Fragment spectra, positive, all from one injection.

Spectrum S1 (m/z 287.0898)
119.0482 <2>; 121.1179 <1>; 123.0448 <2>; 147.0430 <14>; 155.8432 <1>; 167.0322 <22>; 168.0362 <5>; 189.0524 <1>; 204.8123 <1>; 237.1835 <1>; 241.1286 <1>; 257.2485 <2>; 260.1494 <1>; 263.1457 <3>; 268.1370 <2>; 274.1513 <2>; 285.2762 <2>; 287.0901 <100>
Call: Tentatively Sakuranetin, COc1cc(O)c2c(c1)OC(c1ccc(O)cc1)CC2=O or a related isomer (C16H14O5, [M+H]+). Elutes at 5.6 min.
Chance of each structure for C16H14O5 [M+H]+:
  Sakuranetin, COc1cc(O)c2c(c1)OC(c1ccc(O)cc1)CC2=O (26%)
  COc1cc(O)cc2c1C(=O)CC(c1ccc(O)cc1)O2 (7%)
  Poriol, Cc1c(O)cc2c(c1O)C(=O)CC(c1ccc(O)cc1)O2 (6%)
  COc1cc(O)c2c(c1)C(=O)CC(c1ccc(O)cc1)O2 (6%)
  none of these (55%)
Fragment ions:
  287.0901 precursor
  167.0322 C8H7O4+
  147.0430 C9H7O2+
  123.0448 C7H7O2+
  119.0482 C8H7O+

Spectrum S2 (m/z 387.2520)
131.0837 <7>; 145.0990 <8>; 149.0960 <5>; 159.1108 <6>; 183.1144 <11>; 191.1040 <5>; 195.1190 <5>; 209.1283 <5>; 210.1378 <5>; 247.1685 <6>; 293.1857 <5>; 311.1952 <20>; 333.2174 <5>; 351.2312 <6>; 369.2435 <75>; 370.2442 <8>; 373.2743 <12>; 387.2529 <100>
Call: Ion formula probably C24H35O4+. A better scan would help confirm this. Elutes at 5.8 min.
Chance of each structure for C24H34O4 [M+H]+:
  CC(CCC=CCCC=Cc1ccccc1)CC1(C)CC(C)(CC(=O)O)OO1 (16%)
  CCCCC1OC1CCC=CC=CC1CC=CCCCCCC(=C=O)C(=O)O1 (3%)
  none of these (81%)
Fragment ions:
  387.2529 precursor
  369.2435 C24H33O3+ loss of H2O
  351.2312 C24H31O2+ loss of 2 H2O
  247.1685 C16H23O2+
  149.0960 C10H13O+

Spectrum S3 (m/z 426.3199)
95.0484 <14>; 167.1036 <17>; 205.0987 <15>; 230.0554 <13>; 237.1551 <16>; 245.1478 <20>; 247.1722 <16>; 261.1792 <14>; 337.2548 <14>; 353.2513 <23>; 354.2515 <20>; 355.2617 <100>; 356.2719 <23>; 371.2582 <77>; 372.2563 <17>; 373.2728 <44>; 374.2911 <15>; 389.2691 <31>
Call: Tentatively cholic acid, CC(CCC(=O)O)C1CCC2C3C(O)CC4CC(O)CCC4(C)C3CC(O)C12C or a related isomer (C24H40O5, [M+NH4]+). Elutes at 5.4 min.

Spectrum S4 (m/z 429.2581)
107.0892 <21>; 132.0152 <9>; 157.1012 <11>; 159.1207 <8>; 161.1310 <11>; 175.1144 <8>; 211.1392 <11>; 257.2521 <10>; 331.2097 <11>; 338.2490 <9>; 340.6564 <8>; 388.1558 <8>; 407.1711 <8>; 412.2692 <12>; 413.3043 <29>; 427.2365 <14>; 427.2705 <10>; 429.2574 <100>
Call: Ion formula probably C24H38NaO5+. A better scan would help confirm this. Elutes at 5.4 min.

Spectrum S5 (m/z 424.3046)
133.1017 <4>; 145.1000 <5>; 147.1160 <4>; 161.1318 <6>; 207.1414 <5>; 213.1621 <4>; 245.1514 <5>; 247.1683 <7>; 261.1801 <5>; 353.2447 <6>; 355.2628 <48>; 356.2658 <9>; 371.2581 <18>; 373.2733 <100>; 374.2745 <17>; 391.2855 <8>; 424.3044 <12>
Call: Ion formula probably C24H42NO5+. Elutes at 5.6 min.

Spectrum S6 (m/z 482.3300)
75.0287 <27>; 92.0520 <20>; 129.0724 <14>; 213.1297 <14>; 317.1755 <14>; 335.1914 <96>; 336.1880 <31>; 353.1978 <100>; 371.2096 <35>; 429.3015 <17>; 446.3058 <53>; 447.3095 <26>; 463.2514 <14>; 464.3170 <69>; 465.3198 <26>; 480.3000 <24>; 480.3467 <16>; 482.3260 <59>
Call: Ion formula C27H48NO4S+; adduct and structure open. A better scan would help confirm this. Elutes at 5.6 min.

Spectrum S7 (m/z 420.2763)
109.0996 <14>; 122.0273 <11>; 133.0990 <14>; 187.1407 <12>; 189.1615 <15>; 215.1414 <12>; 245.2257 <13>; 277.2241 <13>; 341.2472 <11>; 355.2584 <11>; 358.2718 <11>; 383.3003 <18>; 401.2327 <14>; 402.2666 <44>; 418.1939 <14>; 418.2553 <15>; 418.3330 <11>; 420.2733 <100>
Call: Ion formula probably C24H38NO5+. A better scan would help confirm this. Elutes at 5.8 min.

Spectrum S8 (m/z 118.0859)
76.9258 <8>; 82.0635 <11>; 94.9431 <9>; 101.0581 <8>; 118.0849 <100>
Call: Ion formula probably C5H12NO2+. A better scan would help confirm this. Elutes at 5.8 min.

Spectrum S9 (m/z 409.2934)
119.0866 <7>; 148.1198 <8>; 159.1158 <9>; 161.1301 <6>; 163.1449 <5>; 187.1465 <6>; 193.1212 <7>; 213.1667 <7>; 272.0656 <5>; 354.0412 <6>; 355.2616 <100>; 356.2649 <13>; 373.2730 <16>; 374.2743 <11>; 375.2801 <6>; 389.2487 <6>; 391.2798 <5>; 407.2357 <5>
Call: C24H41O5+; most likely C24H40O5 as [M+H]+. No structure assigned. Elutes at 5.8 min.
Chance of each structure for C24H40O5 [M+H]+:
  Muricholic acid, CC(CCC(=O)O)C1CCC2C3C(O)C(O)C4CC(O)CCC4(C)C3CCC12C (7%)
  cholic acid, CC(CCC(=O)O)C1CCC2C3C(O)CC4CC(O)CCC4(C)C3CC(O)C12C (4%)
  none of these (89%)
Fragment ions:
  373.2730 C24H37O3+ loss of 2 H2O
  355.2616 C24H35O2+ loss of 3 H2O
  193.1212 C12H17O2+
  187.1465 C14H19+
  159.1158 C12H15+

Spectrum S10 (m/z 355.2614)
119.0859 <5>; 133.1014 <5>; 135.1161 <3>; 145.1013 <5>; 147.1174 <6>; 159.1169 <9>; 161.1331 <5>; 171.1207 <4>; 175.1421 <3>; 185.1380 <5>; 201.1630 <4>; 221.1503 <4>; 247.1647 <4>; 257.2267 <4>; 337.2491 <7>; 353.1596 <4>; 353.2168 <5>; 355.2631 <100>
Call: Ion formula probably C24H35O2+. Elutes at 5.8 min.

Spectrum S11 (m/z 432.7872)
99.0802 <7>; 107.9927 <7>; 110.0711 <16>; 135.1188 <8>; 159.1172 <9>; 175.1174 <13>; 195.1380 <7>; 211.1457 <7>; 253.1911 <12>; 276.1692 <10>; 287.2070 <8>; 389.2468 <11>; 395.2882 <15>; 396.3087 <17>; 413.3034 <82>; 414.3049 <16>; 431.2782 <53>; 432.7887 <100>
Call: By mass alone: 159.1172 C12H15+. Elutes at 5.8 min.

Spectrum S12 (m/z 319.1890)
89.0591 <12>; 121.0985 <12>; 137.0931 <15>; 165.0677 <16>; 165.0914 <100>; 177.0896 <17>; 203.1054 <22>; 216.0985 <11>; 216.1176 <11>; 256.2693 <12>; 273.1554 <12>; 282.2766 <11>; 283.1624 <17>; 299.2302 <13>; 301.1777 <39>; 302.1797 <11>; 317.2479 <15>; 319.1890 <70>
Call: C19H27O4+; most likely C19H26O4 as [M+H]+. No structure assigned. Elutes at 5.6 min.
Fragment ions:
  319.1890 precursor
  301.1777 C19H25O3+ loss of H2O
  203.1054 C13H15O2+
  177.0896 C11H13O2+
  165.0914 C10H13O2+

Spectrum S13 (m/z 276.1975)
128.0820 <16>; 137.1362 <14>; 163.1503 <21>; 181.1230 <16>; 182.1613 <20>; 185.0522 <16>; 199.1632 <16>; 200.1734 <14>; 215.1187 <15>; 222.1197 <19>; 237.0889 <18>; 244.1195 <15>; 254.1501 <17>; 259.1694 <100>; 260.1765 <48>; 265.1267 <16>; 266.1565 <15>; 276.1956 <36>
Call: Ion formula probably C14H30NO2S+. A better scan would help confirm this. Much of the strong signal is not assigned to this ion. Elutes at 5.4 min.

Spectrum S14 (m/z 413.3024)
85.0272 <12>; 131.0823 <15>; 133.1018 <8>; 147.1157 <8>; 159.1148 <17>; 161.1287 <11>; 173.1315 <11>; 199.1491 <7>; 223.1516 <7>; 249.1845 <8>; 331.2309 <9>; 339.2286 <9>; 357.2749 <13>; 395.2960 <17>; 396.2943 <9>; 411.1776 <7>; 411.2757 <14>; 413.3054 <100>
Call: Ion formula probably C27H41O3+. Elutes at 5.8 min.

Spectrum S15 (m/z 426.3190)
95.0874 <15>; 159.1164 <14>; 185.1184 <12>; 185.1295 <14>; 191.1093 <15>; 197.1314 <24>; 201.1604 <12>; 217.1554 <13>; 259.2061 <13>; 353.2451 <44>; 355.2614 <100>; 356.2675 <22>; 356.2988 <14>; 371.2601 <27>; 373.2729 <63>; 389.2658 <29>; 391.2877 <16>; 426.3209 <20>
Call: Tentatively cholic acid, CC(CCC(=O)O)C1CCC2C3C(O)CC4CC(O)CCC4(C)C3CC(O)C12C or a related isomer (C24H40O5, [M+NH4]+). Elutes at 5.8 min.

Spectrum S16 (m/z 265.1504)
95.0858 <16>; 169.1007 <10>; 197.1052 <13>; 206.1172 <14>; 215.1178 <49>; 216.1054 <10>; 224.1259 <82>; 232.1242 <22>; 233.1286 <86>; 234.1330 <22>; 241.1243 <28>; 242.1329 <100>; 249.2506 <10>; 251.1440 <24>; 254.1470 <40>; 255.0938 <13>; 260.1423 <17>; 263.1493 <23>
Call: No confident match or formula. Elutes at 5.5 min.

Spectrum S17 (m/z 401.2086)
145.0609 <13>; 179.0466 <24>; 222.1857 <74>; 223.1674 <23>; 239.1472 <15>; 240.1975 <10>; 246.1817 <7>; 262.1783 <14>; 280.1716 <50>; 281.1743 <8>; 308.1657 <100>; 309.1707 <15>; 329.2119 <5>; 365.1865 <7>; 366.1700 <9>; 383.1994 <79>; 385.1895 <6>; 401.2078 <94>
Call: C19H33N2O5S+; most likely C19H32N2O5S as [M+H]+. No structure assigned. Elutes at 5.4 min.
Fragment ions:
  401.2078 precursor
  383.1994 C19H31N2O4S+ loss of H2O
  366.1700 C19H28NO4S+ loss of H2O + NH3
  365.1865 C19H29N2O3S+ loss of 2 H2O
  329.2119 C18H33O3S+ loss of CN2O2
  308.1657 C17H26NO2S+ loss of C2H7NO3
  280.1716 C16H26NOS+
  262.1783 C16H24NO2+
  239.1472 C14H23OS+
  223.1674 C14H23O2+
  222.1857 C14H24NO+
  145.0609 C5H9N2O3+

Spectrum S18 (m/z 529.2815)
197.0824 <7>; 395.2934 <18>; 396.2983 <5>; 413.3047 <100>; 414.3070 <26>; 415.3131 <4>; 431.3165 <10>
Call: Ion formula probably C27H45O8S+. Class: Steroids and steroid derivatives. Elutes at 5.8 min.
Fragment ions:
  431.3165 C27H43O4+ loss of H2O4S
  413.3047 C24H45O3S+
  197.0824 C7H17O4S+

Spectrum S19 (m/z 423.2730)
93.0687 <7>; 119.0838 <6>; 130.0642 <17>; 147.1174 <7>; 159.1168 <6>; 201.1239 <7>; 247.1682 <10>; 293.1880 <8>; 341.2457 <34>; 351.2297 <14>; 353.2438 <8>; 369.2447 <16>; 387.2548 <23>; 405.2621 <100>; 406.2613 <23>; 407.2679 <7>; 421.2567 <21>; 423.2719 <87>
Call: C24H39O6+; most likely C24H38O6 as [M+H]+. No structure assigned. Elutes at 5.5 min.
Fragment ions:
  423.2719 precursor
  405.2621 C24H37O5+ loss of H2O
  387.2548 C24H35O4+ loss of 2 H2O
  351.2297 C24H31O2+ loss of H8O4
  341.2457 C23H33O2+ loss of CH6O4
  293.1880 C21H25O+
  247.1682 C16H23O2+
  159.1168 C12H15+
  147.1174 C11H15+
  93.0687 C7H9+

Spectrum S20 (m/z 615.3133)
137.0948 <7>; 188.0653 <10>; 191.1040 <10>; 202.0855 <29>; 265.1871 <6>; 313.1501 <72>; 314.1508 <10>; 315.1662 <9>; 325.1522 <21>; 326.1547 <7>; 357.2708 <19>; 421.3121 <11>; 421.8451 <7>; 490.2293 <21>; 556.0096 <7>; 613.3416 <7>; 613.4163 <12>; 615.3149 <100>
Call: Ion formula probably C33H44N4NaO6+. Elutes at 5.9 min.
Chance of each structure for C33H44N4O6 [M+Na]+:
  Urobilinogen, CCC1=C(C)C(Cc2[nH]c(Cc3[nH]c(CC4NC(=O)C(C)=C4CC)c(C)c3CCC(=O)O)c(CCC(=O)O)c2C)NC1=O (46%)
  none of these (54%)
Fragment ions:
  615.3149 precursor
  202.0855 C12H12NO2+
  191.1040 C10H16NaO2+
  188.0653 C6H10N3O4+
  137.0948 C9H13O+

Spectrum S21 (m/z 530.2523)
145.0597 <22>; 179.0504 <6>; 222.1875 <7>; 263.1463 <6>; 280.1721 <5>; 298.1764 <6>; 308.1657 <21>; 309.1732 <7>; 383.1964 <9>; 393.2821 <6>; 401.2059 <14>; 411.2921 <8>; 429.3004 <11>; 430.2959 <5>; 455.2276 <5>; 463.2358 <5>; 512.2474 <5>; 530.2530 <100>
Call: By mass alone: 145.0597 C5H9N2O3+. Elutes at 5.6 min.

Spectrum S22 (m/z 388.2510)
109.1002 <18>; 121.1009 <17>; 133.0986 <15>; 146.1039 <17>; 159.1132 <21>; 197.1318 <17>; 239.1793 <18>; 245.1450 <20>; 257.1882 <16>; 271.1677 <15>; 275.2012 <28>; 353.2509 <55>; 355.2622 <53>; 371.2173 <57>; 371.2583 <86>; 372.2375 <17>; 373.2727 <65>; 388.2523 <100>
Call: By mass alone: 121.1009 C9H13+. Elutes at 5.4 min.

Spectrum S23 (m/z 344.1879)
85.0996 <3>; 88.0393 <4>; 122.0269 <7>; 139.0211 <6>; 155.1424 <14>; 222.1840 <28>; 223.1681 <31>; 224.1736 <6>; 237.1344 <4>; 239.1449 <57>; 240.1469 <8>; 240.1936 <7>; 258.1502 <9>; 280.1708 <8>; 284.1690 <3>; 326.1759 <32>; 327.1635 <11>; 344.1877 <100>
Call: C17H30NO4S+; most likely C17H29NO4S as [M+H]+. No structure assigned. Elutes at 5.4 min.
Fragment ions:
  344.1877 precursor
  327.1635 C17H27O4S+ loss of NH3
  326.1759 C17H28NO3S+ loss of H2O
  284.1690 C15H26NO2S+ loss of C2H4O2
  280.1708 C16H26NOS+ loss of CH2O2 + H2O
  258.1502 C13H24NO2S+ loss of C4H6O2
  240.1936 C14H26NO2+
  239.1449 C14H23OS+
  223.1681 C14H23O2+
  222.1840 C14H24NO+
  155.1424 C10H19O+
  139.0211 C7H7OS+
  122.0269 C3H8NO2S+
  88.0393 C3H6NO2+

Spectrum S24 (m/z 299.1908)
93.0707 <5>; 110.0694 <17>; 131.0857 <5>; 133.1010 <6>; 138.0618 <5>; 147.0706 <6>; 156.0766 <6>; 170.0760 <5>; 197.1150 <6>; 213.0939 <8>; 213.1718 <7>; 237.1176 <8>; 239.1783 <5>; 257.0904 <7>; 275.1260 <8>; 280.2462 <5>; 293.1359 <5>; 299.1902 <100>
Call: By mass alone: 93.0707 C7H9+. Elutes at 5.4 min.

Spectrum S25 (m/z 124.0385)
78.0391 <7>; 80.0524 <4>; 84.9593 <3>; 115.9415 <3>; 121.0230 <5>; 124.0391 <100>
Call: Ion formula probably C6H6NO2+. Elutes at 5.8 min.

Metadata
Organism: Mus musculus
Mass spectrometer: maXis
Preparation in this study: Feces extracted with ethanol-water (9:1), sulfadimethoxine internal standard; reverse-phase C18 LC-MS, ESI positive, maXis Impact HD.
Strain: C57Bl/6
Treatment: high-fat diet
Health: NASH, obesity, HCC
Method: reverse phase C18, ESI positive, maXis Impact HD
Time: 11 months
Extract: ethanol-water (9:1)
Genotype: wild type
Antibiotics: none
Material: feces
Project: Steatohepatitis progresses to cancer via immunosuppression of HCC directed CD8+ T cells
